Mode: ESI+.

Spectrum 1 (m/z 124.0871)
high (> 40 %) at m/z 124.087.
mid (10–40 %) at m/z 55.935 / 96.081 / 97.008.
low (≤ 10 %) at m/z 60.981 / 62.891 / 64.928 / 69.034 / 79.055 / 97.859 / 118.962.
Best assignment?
Best ion formula, uncertain: C6H10N3+. This scan alone may not settle the call. tR 2.9 min.

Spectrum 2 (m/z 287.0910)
high (> 40 %) at m/z 123.044 [C7H7O2+] / 165.055 [C9H9O3+] / 287.091 [precursor].
low (≤ 10 %) at m/z 135.044 [C8H7O2+] / 137.059 [C8H9O2+].
Best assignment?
C16H15O5+; most likely C16H14O5 as [M+H]+. No structure assigned. (p = 0.80). tR 2.9 min.

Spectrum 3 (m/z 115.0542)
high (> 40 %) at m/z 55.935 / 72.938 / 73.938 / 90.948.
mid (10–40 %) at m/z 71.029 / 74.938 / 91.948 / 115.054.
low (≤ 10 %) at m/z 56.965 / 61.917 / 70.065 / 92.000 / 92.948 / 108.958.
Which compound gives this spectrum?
Likely inorganic or metal-containing ion. (p = 0.80). tR 2.9 min.

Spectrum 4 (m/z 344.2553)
high (> 40 %) at m/z 72.081 [C4H10N+] / 86.097 [C5H12N+] / 185.165 [C10H21N2O+].
mid (10–40 %) at m/z 213.159 [C11H21N2O2+].
low (≤ 10 %) at m/z 132.102 [C6H14NO2+] / 173.160 / 199.180 [C11H23N2O+] / 245.186 [C12H25N2O3+ loss of C5H9NO] / 303.832.
What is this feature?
Tentatively Val-Leu-Ile, CCC(C)C(NC(=O)C(CC(C)C)NC(=O)C(N)C(C)C)C(=O)O or a related isomer (C17H33N3O4, [M+H]+). (p = 0.52). tR 2.9 min.
Chance of each structure for C17H33N3O4 [M+H]+: Val-Ile-Ile, CCC(C)C(NC(=O)C(NC(=O)C(N)C(C)C)C(C)CC)C(=O)O, p=0.06 | Val-Ile-Leu, CCC(C)C(NC(=O)C(N)C(C)C)C(=O)NC(CC(C)C)C(=O)O, p=0.04 | Val-Leu-Ile, CCC(C)C(NC(=O)C(CC(C)C)NC(=O)C(N)C(C)C)C(=O)O, p=0.03 | not listed, p=0.87

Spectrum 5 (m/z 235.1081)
high (> 40 %) at m/z 191.082 [C10H11N2O2+ loss of C2H4O] / 217.098 [C12H13N2O2+ loss of H2O] / 235.108 [precursor].
mid (10–40 %) at m/z 147.092 [C9H11N2+ loss of C3H4O3] / 189.102 [C11H13N2O+ loss of CH2O2].
low (≤ 10 %) at m/z 161.107 [C10H13N2+ loss of C2H2O3] / 173.071 [C10H9N2O+ loss of C2H6O2].
Which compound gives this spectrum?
[M+H]+ of C12H14N2O3; best candidate, uncertain: 4-(2-hydroxyethyl)-6,7-dimethyl-1H-quinoxaline-2,3-dione, Cc1cc2[nH]c(=O)c(=O)n(CCO)c2cc1C. (p = 0.56). tR 2.9 min.
Chance of each structure for C12H14N2O3 [M+H]+: 4-(2-hydroxyethyl)-6,7-dimethyl-1H-quinoxaline-2,3-dione, Cc1cc2[nH]c(=O)c(=O)n(CCO)c2cc1C, p=0.56 | not listed, p=0.44

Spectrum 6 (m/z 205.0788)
high (> 40 %) at m/z 164.040 [C8H8N2S+•] / 205.080 [precursor].
mid (10–40 %) at m/z 175.076.
low (≤ 10 %) at m/z 159.081 / 163.032 [C8H7N2S+ loss of C3H6] / 187.075.
Identity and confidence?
Best ion formula, uncertain: C11H13N2S+. The call may need more than this one scan. (p = 0.64). tR 3.0 min.
Chance of each structure for C11H12N2S [M+H]+: 1-methyl-2-prop-2-enylsulfanylbenzimidazole, C=CCSc1nc2ccccc2n1C, p=0.11 | not listed, p=0.89

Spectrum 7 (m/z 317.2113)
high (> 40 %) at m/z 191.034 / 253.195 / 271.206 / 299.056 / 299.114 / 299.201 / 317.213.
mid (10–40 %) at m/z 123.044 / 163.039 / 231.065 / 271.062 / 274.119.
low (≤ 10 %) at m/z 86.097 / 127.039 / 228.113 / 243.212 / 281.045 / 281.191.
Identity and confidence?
Ion formula C20H29O3+; adduct and structure open. tR 3.0 min.

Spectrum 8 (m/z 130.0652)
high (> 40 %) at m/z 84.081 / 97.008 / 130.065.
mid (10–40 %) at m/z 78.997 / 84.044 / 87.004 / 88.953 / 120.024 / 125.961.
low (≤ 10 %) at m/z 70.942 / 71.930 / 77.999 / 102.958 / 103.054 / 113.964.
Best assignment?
Best ion formula, uncertain: C9H8N+. This scan alone may not settle the call. Much of the strong signal is not assigned to this ion. tR 3.0 min.

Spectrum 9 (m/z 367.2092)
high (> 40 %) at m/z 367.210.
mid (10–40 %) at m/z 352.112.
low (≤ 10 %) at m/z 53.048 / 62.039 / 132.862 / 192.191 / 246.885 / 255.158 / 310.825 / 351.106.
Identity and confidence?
Best ion formula, uncertain: C18H32NaO6+. This scan alone may not settle the call. tR 3.1 min.

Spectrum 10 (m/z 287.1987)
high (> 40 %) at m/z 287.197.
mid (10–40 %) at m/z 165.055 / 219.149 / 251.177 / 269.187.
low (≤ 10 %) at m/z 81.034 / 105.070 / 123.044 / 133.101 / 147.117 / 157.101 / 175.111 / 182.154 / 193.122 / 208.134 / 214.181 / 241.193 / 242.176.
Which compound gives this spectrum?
Mass differences fit H2O to 269.187, 2 H2O to 251.177, CH2O2 to 241.193. Fragments with one fitting formula: 157.101 C12H13+, 147.117 C11H15+, 123.044 C7H7O2+, 105.070 C8H9+, 81.034 C5H5O+. tR 3.1 min.

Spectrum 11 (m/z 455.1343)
high (> 40 %) at m/z 123.044 [C7H7O2+].
mid (10–40 %) at m/z 179.034 [C9H7O4+] / 193.049 [C10H9O4+].
low (≤ 10 %) at m/z 131.049 [C9H7O+] / 149.060 [C9H9O2+] / 151.039 [C8H7O3+] / 455.133 [precursor].
Best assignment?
C24H23O9+; most likely C24H22O9 as [M+H]+. No structure assigned. (p = 0.71). tR 3.1 min.

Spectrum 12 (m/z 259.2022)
high (> 40 %) at m/z 86.097 [C5H12N+].
mid (10–40 %) at m/z 146.118 [C7H16NO2+] / 223.144.
low (≤ 10 %) at m/z 80.096 / 85.873 / 99.980 / 106.062 / 139.039 [C7H7O3+] / 154.122.
What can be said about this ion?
Tentatively Leu-leu-ome, COC(=O)C(CC(C)C)NC(=O)C(N)CC(C)C or a related isomer (C13H26N2O3, [M+H]+). (p = 0.50). tR 3.1 min.
Chance of each structure for C13H26N2O3 [M+H]+: Leu-leu-ome, COC(=O)C(CC(C)C)NC(=O)C(N)CC(C)C, p=0.50 | not listed, p=0.50

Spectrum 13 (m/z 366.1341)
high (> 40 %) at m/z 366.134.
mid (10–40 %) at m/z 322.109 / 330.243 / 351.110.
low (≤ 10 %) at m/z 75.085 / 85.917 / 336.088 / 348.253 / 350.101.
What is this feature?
Ion formula C21H20NO5+; adduct and structure open. tR 3.1 min.

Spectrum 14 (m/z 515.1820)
high (> 40 %) at m/z 152.071 [C8H10NO2+] / 321.100 [C19H15NO4+•] / 322.108 [C19H16NO4+].
mid (10–40 %) at m/z 194.081 [C10H12NO3+] / 320.091 [C19H14NO4+].
Identity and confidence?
C29H27N2O7+; most likely C29H27N2O7 as [M]+. No structure assigned. (p = 0.71). tR 3.1 min.

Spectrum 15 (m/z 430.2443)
high (> 40 %) at m/z 216.123 [C10H18NO4+].
mid (10–40 %) at m/z 115.039 [C5H7O3+] / 123.117 [C9H15+] / 159.065 [C7H11O4+] / 430.244 [precursor].
low (≤ 10 %) at m/z 81.070 [C6H9+] / 84.081 [C5H10N+ tetrahydropyridinium (piperidine type)] / 99.044 [C5H7O2+] / 102.091 [C5H12NO+] / 299.055.
What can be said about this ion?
Likely COC(=O)CCC(=O)OCCN1C(C)(C)CC(OC(=O)CCC(=O)OC)CC1(C)C (C21H35NO8, [M+H]+). (p = 0.77). tR 3.2 min.
Chance of each structure for C21H35NO8 [M+H]+: COC(=O)CCC(=O)OCCN1C(C)(C)CC(OC(=O)CCC(=O)OC)CC1(C)C, p=0.77 | not listed, p=0.23

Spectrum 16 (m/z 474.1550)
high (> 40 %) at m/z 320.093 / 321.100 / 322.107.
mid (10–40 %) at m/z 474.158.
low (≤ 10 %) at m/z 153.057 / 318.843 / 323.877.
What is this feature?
Tentative formulas, best first: C27H24NO7+ (78% of fragment height). The first would be C27H23NO7 as [M+H]+. Under C27H24NO7+: fragment formulas: 322.107 C19H16NO4+, 320.093 C19H14NO4+. tR 3.2 min.

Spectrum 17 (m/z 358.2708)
high (> 40 %) at m/z 86.097 [C5H12N+] / 199.180 [C11H23N2O+].
mid (10–40 %) at m/z 123.117 [C9H15+] / 143.094 / 159.066 [C7H11O4+] / 216.123 [C10H18NO4+] / 227.175 [C12H23N2O2+].
low (≤ 10 %) at m/z 81.070 [C6H9+] / 84.081 [C5H10N+] / 99.044 [C5H7O2+] / 107.049 [C7H7O+] / 121.065 [C8H9O+] / 124.075 [C7H10NO+] / 124.120 / 128.882 / 202.106 / 217.126 / 245.187 [C12H25N2O3+].
What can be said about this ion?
Tentatively Leu-Leu-Ile, CCC(C)C(NC(=O)C(CC(C)C)NC(=O)C(N)CC(C)C)C(=O)O or a related isomer (C18H35N3O4, [M+H]+). (p = 0.51). tR 3.2 min.

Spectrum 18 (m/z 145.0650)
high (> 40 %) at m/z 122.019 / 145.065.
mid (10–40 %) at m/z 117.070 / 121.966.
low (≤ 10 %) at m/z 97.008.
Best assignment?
Best ion formula, uncertain: C10H9O+. This scan alone may not settle the call. Much of the strong signal is not assigned to this ion. tR 3.2 min.

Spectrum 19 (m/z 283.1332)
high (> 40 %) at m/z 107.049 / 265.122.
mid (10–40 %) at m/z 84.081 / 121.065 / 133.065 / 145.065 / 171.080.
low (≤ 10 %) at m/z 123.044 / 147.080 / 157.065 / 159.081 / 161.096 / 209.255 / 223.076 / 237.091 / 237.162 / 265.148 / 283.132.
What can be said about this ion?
Mass differences fit H2O to 265.122. Fragments with one fitting formula: 123.044 C7H7O2+, 121.065 C8H9O+, 107.049 C7H7O+, 84.081 C5H10N+. tR 3.2 min.

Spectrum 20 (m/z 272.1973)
high (> 40 %) at m/z 272.197 [precursor].
mid (10–40 %) at m/z 186.149 [C10H20NO2+ loss of C3H6N2O] / 254.187 [C13H24N3O2+ loss of H2O].
low (≤ 10 %) at m/z 60.056 / 61.978 / 100.112 [C6H14N+] / 100.134 / 145.882 / 168.139 [C10H18NO+].
What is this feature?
C13H26N3O3+; most likely C13H25N3O3 as [M+H]+. No structure assigned. This scan alone may not settle the call. (p = 0.70). tR 3.2 min.

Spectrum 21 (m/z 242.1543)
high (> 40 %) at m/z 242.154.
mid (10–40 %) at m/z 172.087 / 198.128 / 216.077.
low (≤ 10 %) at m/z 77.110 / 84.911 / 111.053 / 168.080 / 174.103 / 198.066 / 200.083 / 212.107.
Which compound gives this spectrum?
Best ion formula, uncertain: C16H20NO+. This ion alone may not settle the call. tR 3.3 min.

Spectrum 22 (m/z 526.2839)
high (> 40 %) at m/z 428.316 [C27H42NO3+ loss of H2O4S] / 526.283 [precursor].
mid (10–40 %) at m/z 446.327 [C27H44NO4+ loss of SO3].
What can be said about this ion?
Best ion formula, uncertain: C27H44NO7S+. (p = 0.69). tR 3.3 min.

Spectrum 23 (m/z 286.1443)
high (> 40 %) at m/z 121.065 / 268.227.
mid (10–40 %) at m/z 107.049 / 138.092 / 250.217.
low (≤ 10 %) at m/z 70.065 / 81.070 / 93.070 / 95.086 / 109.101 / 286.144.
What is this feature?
Ion formula C17H20NO3+; adduct and structure open. This scan alone may not settle the call. tR 3.3 min.

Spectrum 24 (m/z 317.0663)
high (> 40 %) at m/z 191.034 [C10H7O4+] / 299.055 [C16H11O6+ loss of H2O].
mid (10–40 %) at m/z 163.039 [C9H7O3+] / 231.065 [C13H11O4+ loss of C3H2O3] / 298.275 / 299.236 / 317.065 [precursor].
low (≤ 10 %) at m/z 95.086 / 123.117 / 127.038 [C6H7O3+] / 130.895 / 183.017 / 251.049 / 255.212 / 280.264 / 281.268 / 287.176 / 299.275.
Identity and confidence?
Best ion formula, uncertain: C16H13O7+. This ion alone may not settle the call. (p = 0.75). tR 3.3 min.

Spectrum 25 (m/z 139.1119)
high (> 40 %) at m/z 56.965 / 93.070 [C7H9+ loss of C2H6O] / 139.112 [precursor].
mid (10–40 %) at m/z 55.055 [C4H7+ loss of C5H8O] / 67.055 [C5H7+ loss of C4H8O] / 69.070 [C5H9+ loss of C4H6O] / 79.055 [C6H7+ loss of C3H8O] / 81.070 [C6H9+ loss of C3H6O] / 83.049 [C5H7O+ loss of C4H8] / 95.086 [C7H11+ loss of C2H4O] / 97.065 [C6H9O+ loss of C3H6] / 111.044 / 113.964 / 121.101.
low (≤ 10 %) at m/z 69.034 [C4H5O+ loss of C5H10] / 72.937 / 97.101 [C7H13+ loss of C2H2O] / 116.965.
Which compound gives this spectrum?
Ion formula C9H15O+; adduct and structure open. (p = 1.00). tR 3.3 min.
Chance of each structure: Trans,cis-2,6-Nonadienal, CCC=CCCC=CC=O as [M+H]+, p=0.10 | 4-Hydroxynonenal, CCCCCC(O)C=CC=O as [M+H-H2O]+, p=0.05 | 2-prop-2-enylcyclohexan-1-one, C=CCC1CCCCC1=O as [M+H]+, p=0.03 | not listed, p=0.82

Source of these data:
Source given for the study: environmental samples
Instrument: Q Exactive
Method: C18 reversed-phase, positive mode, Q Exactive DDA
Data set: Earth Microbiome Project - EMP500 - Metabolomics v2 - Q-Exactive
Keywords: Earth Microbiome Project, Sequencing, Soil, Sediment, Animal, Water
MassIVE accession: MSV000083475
